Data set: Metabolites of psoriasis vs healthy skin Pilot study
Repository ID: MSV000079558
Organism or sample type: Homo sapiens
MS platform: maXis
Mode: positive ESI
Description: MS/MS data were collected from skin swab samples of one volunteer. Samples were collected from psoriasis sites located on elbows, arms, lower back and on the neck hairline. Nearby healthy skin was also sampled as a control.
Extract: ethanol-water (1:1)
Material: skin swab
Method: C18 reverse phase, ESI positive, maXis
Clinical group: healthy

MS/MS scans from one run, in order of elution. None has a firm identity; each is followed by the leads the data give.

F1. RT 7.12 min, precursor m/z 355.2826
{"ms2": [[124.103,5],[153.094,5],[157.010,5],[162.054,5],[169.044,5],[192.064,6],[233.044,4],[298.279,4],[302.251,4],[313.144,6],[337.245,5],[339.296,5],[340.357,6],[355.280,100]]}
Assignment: Ion formula probably C19H40NaO4+. This ion alone may not settle the call.

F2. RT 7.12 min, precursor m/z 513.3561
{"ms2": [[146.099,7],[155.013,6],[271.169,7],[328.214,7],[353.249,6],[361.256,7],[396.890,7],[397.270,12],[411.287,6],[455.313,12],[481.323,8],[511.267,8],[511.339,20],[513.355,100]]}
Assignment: Ion formula probably C30H50NaO5+.

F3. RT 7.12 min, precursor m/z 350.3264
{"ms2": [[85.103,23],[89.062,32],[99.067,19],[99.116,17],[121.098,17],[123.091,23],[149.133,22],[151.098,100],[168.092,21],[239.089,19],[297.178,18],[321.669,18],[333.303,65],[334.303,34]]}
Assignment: Ion C19H44NO4+, likely [M+NH4]+ of C19H40O4; structure open. Some main peaks are unassigned, so the spectrum may be mixed.

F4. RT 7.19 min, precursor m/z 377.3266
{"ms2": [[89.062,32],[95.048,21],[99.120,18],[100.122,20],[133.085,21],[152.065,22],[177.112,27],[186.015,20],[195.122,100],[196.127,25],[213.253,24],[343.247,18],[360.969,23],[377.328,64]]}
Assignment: Ion C21H45O5+, likely [M+H]+ of C21H44O5; structure open. Some main peaks are unassigned, so the spectrum may be mixed.

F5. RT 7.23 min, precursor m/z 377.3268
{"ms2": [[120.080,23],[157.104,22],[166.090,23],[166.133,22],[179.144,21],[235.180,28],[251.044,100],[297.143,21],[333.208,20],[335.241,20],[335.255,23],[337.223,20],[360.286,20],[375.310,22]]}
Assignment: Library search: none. Formula: undetermined. Small ions: 166.133 C9H16N3+, 120.080 C8H10N+.

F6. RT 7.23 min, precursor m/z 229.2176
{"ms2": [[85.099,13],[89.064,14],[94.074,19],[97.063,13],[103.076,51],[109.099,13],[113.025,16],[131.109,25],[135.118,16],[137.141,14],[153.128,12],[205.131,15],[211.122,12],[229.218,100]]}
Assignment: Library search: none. Formula: undetermined. Small ions: 103.076 C5H11O2+.

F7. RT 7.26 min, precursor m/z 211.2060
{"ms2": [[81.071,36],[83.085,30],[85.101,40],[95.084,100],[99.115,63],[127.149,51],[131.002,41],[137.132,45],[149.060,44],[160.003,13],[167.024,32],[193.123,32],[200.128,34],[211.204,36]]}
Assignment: Ion formula probably C14H27O+. Some main peaks are unassigned, so the spectrum may be mixed.

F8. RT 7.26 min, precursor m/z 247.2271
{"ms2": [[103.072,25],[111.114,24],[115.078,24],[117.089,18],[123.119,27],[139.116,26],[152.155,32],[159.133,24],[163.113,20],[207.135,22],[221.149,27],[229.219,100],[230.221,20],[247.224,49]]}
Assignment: Ion formula probably C14H31O3+. This ion alone may not settle the call. Some main peaks are unassigned, so the spectrum may be mixed.

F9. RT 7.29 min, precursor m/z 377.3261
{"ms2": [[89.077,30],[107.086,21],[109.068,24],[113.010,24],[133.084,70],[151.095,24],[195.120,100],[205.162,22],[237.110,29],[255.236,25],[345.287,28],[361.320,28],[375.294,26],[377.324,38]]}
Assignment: Ion formula probably C21H45O5+. This scan alone may not settle the call. Some main peaks are unassigned, so the spectrum may be mixed.

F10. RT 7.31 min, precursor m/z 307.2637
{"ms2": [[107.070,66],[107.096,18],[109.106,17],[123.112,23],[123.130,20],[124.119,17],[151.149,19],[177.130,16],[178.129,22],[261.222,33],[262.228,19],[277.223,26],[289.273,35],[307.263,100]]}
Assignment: Ion formula probably C20H35O2+. Some main peaks are unassigned, so the spectrum may be mixed.

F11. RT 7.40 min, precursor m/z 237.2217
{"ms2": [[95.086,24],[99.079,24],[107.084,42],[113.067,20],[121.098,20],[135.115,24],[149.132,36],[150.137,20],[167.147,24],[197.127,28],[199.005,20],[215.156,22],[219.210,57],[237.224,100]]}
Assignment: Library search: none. Formula: undetermined. Losses from the precursor: H2O to 219.210. Small ions: 149.132 C11H17+, 95.086 C7H11+.

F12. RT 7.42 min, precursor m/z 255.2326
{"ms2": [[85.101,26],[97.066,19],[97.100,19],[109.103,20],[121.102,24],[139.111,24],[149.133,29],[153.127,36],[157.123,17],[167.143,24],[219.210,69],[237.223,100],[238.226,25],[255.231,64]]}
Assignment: The ion is C16H31O2+.
Fragment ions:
  85.101 C6H13+
  97.066 C6H9O+
  97.100 C7H13+
  121.102 C9H13+
  139.111 C9H15O+
  153.127 C10H17O+
  157.123 C9H17O2+ (loss of C7H14)
  167.143 C11H19O+ (loss of C5H12O)
  219.210 C16H27+ (loss of 2 H2O)
  255.231 precursor

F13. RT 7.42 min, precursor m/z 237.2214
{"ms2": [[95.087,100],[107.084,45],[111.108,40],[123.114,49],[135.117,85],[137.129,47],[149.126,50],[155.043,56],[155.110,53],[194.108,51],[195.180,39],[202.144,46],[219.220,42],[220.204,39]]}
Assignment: Ion formula probably C16H29O+. Some main peaks are unassigned, so the spectrum may be mixed.

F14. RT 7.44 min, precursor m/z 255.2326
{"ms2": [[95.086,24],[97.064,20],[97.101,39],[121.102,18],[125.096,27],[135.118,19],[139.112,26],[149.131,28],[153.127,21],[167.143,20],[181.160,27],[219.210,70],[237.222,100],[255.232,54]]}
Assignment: The ion is C16H31O2+.
Fragment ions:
  95.086 C7H11+
  97.101 C7H13+
  121.102 C9H13+
  125.096 C8H13O+
  139.112 C9H15O+
  153.127 C10H17O+
  167.143 C11H19O+ (loss of C5H12O)
  219.210 C16H27+ (loss of 2 H2O)
  255.232 precursor

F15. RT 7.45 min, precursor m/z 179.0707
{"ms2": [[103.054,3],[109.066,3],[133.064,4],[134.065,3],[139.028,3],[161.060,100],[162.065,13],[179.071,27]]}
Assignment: Ion formula probably C10H11O3+. This scan alone may not settle the call.
Fragment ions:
  133.064 C9H9O+ (loss of CH2O2)
  161.060 C10H9O2+ (loss of H2O)
  179.071 precursor

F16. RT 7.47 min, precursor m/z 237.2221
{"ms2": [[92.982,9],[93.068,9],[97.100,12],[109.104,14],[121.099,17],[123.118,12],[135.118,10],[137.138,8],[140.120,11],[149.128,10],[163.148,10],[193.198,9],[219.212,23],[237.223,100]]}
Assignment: The ion is C16H29O+.

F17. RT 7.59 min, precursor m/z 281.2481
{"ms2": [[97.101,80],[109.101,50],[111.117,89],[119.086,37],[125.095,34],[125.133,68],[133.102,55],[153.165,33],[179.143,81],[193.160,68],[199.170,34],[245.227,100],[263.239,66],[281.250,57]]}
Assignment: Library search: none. Ranked ion formulas (unconfirmed): C18H33O2+ (54% of fragment height). Under C18H33O2+: main product ions: 245.227 C18H29+, 199.170 C12H23O2+, 179.143 C12H19O+, 133.102 C10H13+, 125.133 C9H17+, 119.086 C9H11+, 111.117 C8H15+, 109.101 C8H13+, 97.101 C7H13+. Losses from the precursor: 2 H2O to 245.227.

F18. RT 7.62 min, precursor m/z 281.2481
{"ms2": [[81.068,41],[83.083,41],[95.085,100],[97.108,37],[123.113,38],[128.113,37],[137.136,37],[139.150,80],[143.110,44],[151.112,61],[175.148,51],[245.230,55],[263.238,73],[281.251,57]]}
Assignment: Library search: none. Formula: undetermined. Losses from the precursor: H2O to 263.238. Small ions: 151.112 C10H15O+, 95.085 C7H11+.

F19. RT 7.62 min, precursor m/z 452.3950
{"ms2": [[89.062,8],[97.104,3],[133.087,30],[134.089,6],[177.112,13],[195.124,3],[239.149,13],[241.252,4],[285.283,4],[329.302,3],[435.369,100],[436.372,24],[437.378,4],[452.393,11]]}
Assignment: [M+NH4]+ of C24H50O6; a weak lead is CCCCCCCCCCCCCCOCCOCCOCCOCCOCCO or something close to it. Likely class: Organooxygen compounds.
Chance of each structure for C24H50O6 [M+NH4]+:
  CCCCCCCCCCCCCCOCCOCCOCCOCCOCCO (63%)
  not listed (37%)
Fragment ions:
  239.149 C10H23O6+
  435.369 C24H51O6+ (loss of NH3)
  452.393 precursor

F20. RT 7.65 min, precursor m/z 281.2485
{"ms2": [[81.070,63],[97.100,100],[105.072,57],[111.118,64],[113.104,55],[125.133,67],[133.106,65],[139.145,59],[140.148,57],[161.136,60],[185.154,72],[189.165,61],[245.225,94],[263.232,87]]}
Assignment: The ion is C18H33O2+. Some main peaks are unassigned, so the spectrum may be mixed.

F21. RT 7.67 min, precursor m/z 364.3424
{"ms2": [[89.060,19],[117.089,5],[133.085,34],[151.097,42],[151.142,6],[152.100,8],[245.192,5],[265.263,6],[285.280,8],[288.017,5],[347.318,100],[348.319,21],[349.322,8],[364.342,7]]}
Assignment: Ion formula probably C20H46NO4+. This scan alone may not settle the call.

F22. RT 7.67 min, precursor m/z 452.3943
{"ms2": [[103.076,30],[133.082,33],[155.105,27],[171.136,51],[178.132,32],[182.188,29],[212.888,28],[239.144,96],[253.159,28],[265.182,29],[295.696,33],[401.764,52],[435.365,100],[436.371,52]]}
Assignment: Ion formula probably C24H54NO6+. Some main peaks are unassigned, so the spectrum may be mixed.

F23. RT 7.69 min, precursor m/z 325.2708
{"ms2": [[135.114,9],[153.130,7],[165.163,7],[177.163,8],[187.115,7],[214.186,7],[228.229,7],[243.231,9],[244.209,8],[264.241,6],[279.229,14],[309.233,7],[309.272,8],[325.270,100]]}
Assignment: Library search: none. Formula: undetermined. Losses from the precursor: C2H6O to 279.229.

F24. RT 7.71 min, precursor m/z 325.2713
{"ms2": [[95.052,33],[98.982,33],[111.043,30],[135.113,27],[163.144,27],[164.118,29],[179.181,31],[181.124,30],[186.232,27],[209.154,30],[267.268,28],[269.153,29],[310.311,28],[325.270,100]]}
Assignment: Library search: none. Formula: undetermined. Small ions: 164.118 C9H14N3+, 135.113 C5H15N2O2+.

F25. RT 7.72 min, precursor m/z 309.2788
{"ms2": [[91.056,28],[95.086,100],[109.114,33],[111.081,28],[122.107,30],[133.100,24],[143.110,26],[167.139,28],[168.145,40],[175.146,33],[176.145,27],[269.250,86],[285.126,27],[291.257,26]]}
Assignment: Ion C20H37O2+, likely [M+H]+ of C20H36O2; structure open. Some main peaks are unassigned, so the spectrum may be mixed.

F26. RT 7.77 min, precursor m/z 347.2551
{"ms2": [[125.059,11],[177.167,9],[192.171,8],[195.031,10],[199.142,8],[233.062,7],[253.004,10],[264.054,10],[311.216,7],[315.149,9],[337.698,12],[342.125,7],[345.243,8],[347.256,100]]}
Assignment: Ion formula probably C20H36NaO3+. This ion alone may not settle the call.

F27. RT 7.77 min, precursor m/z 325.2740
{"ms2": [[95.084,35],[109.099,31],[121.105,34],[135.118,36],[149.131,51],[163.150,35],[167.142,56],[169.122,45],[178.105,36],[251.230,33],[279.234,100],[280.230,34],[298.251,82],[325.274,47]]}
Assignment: Ion formula probably C20H37O3+. Some main peaks are unassigned, so the spectrum may be mixed.

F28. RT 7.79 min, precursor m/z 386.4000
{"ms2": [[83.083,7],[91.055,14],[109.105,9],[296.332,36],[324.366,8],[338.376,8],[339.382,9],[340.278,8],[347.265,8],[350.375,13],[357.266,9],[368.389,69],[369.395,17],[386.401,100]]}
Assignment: The ion is C24H52NO2+.

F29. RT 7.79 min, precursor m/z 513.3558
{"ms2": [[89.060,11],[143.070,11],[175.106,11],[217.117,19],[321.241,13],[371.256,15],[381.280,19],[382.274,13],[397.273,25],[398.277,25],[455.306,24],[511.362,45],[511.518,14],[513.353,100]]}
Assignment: Ion formula probably C30H50NaO5+.
